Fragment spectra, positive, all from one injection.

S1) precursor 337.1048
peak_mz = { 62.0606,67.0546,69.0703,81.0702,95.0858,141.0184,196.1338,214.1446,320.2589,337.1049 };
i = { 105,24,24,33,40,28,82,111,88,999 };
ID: C18H18NaO5+; most likely C18H18O5 as [M+Na]+. No structure assigned. RT 5.0 min.

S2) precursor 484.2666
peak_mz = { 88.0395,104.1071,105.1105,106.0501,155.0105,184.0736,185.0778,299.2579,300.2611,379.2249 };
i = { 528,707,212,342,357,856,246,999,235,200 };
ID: Low-mass fragments fit 106.0501 C3H8NO3+, 104.1071 C5H14NO+, 88.0395 C3H6NO2+. Commonly read as 104.1071 (choline), though other structures fit. Formula candidates: C26H39NNaO6+ (score 0.10, explains 83%). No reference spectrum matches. RT 5.0 min.

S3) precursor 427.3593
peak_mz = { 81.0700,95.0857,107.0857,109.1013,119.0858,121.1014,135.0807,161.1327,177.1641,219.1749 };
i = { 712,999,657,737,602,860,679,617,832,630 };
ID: Low-mass fragments fit 161.1327 C12H17+, 135.0807 C9H11O+, 121.1014 C9H13+, 119.0858 C9H11+, 109.1013 C8H13+, 107.0857 C8H11+, 95.0857 C7H11+, 81.0700 C6H9+. No confident formula. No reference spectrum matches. RT 5.0 min.

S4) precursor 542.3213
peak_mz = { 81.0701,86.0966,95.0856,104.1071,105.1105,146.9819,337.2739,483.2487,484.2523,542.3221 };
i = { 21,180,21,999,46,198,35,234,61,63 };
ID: C26H50NNaO7P+; most likely C26H50NO7P as [M+Na]+. No structure assigned. Confidence 0.97. RT 5.0 min.
Peak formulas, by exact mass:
- 542.3221 C26H50NNaO7P+ precursor
- 483.2487 C23H41NaO7P+
- 146.9819 C2H5NaO4P+
- 104.1071 C5H14NO+
- 86.0966 C5H12N+

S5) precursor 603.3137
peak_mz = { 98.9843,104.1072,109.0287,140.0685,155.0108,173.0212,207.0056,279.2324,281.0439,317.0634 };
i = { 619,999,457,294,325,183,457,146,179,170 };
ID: Low-mass fragments fit 109.0287 C6H5O2+, 104.1072 C5H14NO+. Commonly read as 104.1072 (choline), though other structures fit. No confident formula. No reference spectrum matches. RT 5.1 min.

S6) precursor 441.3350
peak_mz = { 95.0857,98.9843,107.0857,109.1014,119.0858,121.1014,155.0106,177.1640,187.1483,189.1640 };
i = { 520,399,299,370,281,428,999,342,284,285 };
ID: The ion is C29H45O3+. A better scan would help confirm this. Confidence 0.97. RT 5.1 min.
Chance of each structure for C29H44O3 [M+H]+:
- CC1C(=O)CCC2(C)C1CCC1(C)C2CCC2C3=CC(C)(C)CCC3(C(=O)O)CCC21C (0.05)
- 1-Norbetulonic acid, C=C(C)C1CCC2(C(=O)O)CCC3(C)C(CCC4C5(C)CC(=O)C(C)(C)C5CCC43C)C12 (0.04)
- Akebonic Acid, C=C1CCC2(C(=O)O)CCC3(C)C(=CCC4C5(C)CCC(O)C(C)(C)C5CCC43C)C2C1 (0.03)
- other (0.88)
Peak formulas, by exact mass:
- 189.1640 C14H21+
- 187.1483 C14H19+
- 177.1640 C13H21+
- 121.1014 C9H13+
- 119.0858 C9H11+
- 109.1014 C8H13+
- 107.0857 C8H11+
- 95.0857 C7H11+

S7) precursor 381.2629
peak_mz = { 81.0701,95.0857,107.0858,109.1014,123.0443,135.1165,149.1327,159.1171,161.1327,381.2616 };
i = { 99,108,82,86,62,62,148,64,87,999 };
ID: Formula candidates: C22H37O5+ (score 0.76, explains 95%). If C22H37O5+: assigned ions: 161.1327 C12H17+, 159.1171 C12H15+, 149.1327 C11H17+, 135.1165 C10H15+, 123.0443 C7H7O2+, 109.1014 C8H13+, 107.0858 C8H11+, 95.0857 C7H11+, 81.0701 C6H9+. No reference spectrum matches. RT 5.1 min.

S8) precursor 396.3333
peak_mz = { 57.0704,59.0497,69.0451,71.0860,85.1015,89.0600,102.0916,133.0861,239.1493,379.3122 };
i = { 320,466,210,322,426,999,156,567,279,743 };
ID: Tentative composition C20H46NO6+. Confidence 0.50. RT 5.1 min.
Chance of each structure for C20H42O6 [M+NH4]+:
- 2-[2-[2-[2-(2-decoxyethoxy)ethoxy]ethoxy]ethoxy]ethanol, CCCCCCCCCCOCCOCCOCCOCCOCCO (0.06)
- CCCCCCCCC(C)OCCOCCOCCOCCOCCO (0.05)
- other (0.89)
Peak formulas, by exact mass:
- 239.1493 C10H23O6+
- 133.0861 C6H13O3+
- 89.0600 C4H9O2+
- 85.1015 C6H13+
- 71.0860 C5H11+
- 59.0497 C3H7O+
- 57.0704 C4H9+

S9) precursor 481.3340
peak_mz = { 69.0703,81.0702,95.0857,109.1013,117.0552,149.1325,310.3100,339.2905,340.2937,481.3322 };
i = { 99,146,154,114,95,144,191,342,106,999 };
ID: Low-mass fragments fit 149.1325 C11H17+, 117.0552 C5H9O3+, 109.1013 C8H13+, 95.0857 C7H11+, 81.0702 C6H9+, 69.0703 C5H9+. No confident formula. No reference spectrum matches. RT 5.2 min.

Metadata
Source: Mus musculus
Mass spectrometer: QExactive
Material: feces
Strain: DBA/2J
Time: 1 week
Title: Mouse Paroxetine administration
Keywords: fecal metabolome, paroxetine, mouse
Repository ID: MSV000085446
